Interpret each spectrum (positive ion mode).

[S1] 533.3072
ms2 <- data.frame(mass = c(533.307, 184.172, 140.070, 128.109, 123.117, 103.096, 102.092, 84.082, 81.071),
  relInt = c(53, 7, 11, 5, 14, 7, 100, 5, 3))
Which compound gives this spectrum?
Fragments with one fitting formula: 123.117 C9H15+, 102.092 C5H12NO+. Elutes at 2.8 min.

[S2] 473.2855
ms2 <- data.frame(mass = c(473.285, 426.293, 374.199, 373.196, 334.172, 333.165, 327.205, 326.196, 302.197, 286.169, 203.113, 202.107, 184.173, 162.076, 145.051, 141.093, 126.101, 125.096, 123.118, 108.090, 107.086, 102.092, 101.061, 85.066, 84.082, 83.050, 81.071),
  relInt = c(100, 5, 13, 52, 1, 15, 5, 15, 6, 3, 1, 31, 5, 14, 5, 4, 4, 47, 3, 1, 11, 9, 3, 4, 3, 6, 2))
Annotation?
Candidate ion formulas, none certain: C23H41N2O8+ (75% of fragment height). Fragments with one fitting formula: 107.086 C8H11+, 102.092 C5H12NO+, 83.050 C5H7O+. Elutes at 2.8 min.

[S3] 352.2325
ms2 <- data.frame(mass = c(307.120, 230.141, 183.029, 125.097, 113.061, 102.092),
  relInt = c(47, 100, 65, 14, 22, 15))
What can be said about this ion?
The ion is C16H34NO7+. This scan alone may not settle the call. Some main peaks are unassigned, so the spectrum may be mixed. Elutes at 2.8 min.

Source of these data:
Source: Homo sapiens
Mass spectrometer: Q Exactive
Preparation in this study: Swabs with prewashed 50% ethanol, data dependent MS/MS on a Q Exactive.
Material: skin or object surface swab
Extract: 50% ethanol swab
Title: MS Group 4 Person 4.1 through 4.4
Repository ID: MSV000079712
